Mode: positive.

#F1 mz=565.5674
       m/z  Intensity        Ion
  565.5671       1.00 precursor
  282.2796       0.85 C18H36NO+
  310.3109       0.75 C20H40NO+
  281.2980       0.24
  299.3036       0.21
  309.3310       0.13
  327.3358       0.12
  311.3100       0.08
  158.9642       0.07
  300.3086       0.07
  283.2757       0.06 C17H35N2O+
  328.3346       0.05
  159.1163       0.04  C12H15+
  313.3300       0.03
   80.9511       0.03
  326.8869       0.03
   90.9752       0.03
  228.8760       0.03
Interpretation: [M+H]+ of C36H72N2O2; probably N-[2-(hexadecanoylamino)ethyl]octadecanamide, CCCCCCCCCCCCCCCCCC(=O)NCCNC(=O)CCCCCCCCCCCCCCC or a near isomer. This scan alone may not settle the call. Estimated probability 0.74. Retention 787 s.
Ranked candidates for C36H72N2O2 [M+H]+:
- N-[2-(hexadecanoylamino)ethyl]octadecanamide, CCCCCCCCCCCCCCCCCC(=O)NCCNC(=O)CCCCCCCCCCCCCCC: 0.74
- not listed: 0.26

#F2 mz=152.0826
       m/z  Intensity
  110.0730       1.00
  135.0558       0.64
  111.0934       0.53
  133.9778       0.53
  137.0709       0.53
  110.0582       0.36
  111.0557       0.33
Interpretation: Tentative composition C7H10N3O+. This scan alone may not settle the call. Retention 792 s.

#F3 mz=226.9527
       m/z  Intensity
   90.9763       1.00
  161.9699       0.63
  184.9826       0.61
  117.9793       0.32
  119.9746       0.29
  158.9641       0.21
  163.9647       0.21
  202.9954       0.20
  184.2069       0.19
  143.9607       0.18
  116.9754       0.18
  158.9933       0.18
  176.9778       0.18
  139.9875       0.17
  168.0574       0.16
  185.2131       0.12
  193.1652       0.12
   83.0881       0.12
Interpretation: Reads as inorganic or metal-containing ion. Estimated probability 0.65. Retention 793 s.

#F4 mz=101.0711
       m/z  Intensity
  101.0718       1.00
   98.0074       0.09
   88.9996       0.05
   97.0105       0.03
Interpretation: Tentative composition C4H9N2O+. This scan alone may not settle the call. Retention 797 s.

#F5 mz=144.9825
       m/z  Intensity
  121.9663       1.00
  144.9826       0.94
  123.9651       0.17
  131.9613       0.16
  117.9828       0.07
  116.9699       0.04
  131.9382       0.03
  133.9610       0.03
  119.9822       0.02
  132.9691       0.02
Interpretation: Reads as inorganic or metal-containing ion. Estimated probability 0.80. Retention 801 s.

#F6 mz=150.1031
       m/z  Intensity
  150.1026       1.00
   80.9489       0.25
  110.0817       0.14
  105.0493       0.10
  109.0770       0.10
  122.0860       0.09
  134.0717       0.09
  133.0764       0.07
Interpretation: Tentative composition C8H12N3+. This scan alone may not settle the call. Retention 802 s.

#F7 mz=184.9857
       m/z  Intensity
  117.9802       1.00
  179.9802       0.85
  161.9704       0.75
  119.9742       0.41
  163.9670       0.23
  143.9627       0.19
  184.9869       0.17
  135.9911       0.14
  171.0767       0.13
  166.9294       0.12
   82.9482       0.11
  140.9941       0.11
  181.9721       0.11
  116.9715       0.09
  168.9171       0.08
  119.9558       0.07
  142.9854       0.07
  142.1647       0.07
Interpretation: Reads as inorganic or metal-containing ion. Estimated probability 0.80. Retention 804 s.

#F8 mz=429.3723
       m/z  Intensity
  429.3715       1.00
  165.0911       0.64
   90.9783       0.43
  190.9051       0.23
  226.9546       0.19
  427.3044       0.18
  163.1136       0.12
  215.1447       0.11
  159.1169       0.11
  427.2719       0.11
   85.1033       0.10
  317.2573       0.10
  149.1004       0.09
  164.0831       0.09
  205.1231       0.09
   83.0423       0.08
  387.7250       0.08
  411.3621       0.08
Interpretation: Tentative composition C29H49O2+. Retention 804 s.

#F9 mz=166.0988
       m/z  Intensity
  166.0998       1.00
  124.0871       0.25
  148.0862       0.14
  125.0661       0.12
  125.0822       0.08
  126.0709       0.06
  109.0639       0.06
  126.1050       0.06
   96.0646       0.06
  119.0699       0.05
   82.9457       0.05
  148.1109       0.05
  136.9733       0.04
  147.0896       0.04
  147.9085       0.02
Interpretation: Low-mass fragments fit 124.0871 C6H10N3+. No confident formula. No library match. Retention 808 s.

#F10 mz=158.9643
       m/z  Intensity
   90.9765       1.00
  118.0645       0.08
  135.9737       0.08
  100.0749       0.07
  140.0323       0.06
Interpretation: Reads as inorganic or metal-containing ion. Estimated probability 0.65. Retention 809 s.

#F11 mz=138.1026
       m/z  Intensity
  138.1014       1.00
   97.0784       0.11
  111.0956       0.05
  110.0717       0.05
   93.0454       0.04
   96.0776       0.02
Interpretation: Neutral losses: C2H4 to 110.0717, C2H7N to 93.0454. Low-mass fragments fit 110.0717 C5H8N3+, 93.0454 C5H5N2+. Commonly read as 110.0717 (histidine immonium), though other structures fit. No confident formula. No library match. Retention 811 s.

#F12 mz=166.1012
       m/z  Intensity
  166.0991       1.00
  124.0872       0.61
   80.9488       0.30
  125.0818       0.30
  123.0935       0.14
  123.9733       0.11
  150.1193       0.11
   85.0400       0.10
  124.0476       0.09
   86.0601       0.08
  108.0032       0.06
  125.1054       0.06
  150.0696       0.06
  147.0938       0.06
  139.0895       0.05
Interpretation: No confident formula. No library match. Retention 812 s.

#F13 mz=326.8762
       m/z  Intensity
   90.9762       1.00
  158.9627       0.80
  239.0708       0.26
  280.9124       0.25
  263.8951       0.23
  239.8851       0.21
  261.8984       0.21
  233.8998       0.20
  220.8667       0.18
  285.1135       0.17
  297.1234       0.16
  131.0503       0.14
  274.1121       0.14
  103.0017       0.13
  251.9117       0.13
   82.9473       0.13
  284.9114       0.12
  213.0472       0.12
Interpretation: Reads as inorganic or metal-containing ion. Estimated probability 0.65. Retention 813 s.

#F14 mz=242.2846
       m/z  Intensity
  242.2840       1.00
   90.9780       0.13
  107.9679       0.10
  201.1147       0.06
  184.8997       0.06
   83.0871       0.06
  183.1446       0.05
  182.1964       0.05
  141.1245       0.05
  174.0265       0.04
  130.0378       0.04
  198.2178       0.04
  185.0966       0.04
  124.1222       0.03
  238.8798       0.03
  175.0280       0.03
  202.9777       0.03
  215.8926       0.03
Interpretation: Tentative composition C16H36N+. Retention 818 s.

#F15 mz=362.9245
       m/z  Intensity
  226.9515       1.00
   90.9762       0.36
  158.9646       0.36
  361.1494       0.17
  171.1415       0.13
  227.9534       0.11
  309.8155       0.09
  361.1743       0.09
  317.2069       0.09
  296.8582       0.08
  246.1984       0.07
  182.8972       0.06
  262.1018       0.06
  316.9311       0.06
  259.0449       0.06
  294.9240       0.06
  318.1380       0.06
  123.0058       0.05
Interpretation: Reads as inorganic or metal-containing ion. Estimated probability 0.80. Retention 828 s.

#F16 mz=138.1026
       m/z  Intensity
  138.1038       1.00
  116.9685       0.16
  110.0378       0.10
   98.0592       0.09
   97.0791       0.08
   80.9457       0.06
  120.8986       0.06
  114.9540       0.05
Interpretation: Ion formula C7H12N3+; adduct and structure open. This scan alone may not settle the call. Retention 831 s.

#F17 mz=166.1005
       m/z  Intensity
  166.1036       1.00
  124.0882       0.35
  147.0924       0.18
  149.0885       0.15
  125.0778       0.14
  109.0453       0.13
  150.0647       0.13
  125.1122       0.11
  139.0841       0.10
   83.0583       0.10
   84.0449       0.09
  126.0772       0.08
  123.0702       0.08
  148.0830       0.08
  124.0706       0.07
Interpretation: No confident formula. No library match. Retention 834 s.

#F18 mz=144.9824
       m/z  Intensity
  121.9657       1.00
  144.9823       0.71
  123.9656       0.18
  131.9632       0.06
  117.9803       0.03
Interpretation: Reads as inorganic or metal-containing ion. Estimated probability 0.80. Retention 834 s.

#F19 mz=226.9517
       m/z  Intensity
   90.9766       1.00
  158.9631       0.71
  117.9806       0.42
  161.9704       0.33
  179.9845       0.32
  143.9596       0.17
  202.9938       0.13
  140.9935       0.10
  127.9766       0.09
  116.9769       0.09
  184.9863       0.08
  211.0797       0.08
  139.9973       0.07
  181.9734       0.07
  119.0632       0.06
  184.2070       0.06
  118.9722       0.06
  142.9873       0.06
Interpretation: Reads as inorganic or metal-containing ion. Estimated probability 0.80. Retention 835 s.

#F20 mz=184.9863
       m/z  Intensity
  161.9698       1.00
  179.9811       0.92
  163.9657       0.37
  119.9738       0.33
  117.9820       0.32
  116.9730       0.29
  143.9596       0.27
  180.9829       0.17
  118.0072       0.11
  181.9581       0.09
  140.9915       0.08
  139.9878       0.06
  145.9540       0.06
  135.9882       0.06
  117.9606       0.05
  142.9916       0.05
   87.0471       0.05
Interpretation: Reads as inorganic or metal-containing ion. Estimated probability 0.80. Retention 837 s.

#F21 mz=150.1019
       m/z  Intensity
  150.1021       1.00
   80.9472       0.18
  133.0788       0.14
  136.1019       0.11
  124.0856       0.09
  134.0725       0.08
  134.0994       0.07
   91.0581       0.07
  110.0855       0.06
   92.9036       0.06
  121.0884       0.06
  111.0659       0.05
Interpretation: Tentative composition C8H12N3+. This scan alone may not settle the call. Retention 845 s.

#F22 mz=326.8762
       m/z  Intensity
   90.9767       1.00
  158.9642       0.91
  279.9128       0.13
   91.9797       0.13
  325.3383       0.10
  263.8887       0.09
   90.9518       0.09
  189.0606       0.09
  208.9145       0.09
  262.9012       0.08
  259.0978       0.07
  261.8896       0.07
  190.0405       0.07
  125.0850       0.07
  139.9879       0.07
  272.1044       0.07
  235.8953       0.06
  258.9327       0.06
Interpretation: Reads as inorganic or metal-containing ion. Estimated probability 0.65. Retention 846 s.

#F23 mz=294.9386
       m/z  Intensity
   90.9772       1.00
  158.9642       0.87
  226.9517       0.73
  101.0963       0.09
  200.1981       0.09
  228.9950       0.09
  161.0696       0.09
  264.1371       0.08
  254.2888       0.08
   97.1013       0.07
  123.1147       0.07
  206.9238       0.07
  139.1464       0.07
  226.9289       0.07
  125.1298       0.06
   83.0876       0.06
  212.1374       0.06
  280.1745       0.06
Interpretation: Reads as inorganic or metal-containing ion. Estimated probability 0.80. Retention 849 s.

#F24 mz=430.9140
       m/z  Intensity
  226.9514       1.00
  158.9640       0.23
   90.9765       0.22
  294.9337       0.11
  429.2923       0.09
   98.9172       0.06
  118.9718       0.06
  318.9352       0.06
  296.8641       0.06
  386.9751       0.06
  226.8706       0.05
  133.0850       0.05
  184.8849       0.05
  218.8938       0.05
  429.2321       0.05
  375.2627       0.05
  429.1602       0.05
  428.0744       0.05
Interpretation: Reads as inorganic or metal-containing ion. Estimated probability 0.65. Retention 849 s.

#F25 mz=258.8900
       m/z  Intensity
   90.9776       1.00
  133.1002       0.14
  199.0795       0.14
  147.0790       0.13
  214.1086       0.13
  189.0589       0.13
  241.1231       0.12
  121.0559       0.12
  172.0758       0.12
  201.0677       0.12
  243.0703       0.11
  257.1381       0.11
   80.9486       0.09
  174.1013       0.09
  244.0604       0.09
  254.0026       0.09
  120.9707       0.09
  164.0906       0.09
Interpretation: Reads as salt cluster ion (CH5O4Cl2Na3K+). This scan alone may not settle the call. Estimated probability 0.94. Retention 850 s.

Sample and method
Organism or sample type: Citrus sinensis
Acquired on: maXis 4G
Preparation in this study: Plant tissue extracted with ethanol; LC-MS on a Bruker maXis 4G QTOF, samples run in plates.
Strain: Valencia
Genotype: rootstock: Swingle
Health: Unclassified
Material: Leaf
Hlb disease rating: 2
Data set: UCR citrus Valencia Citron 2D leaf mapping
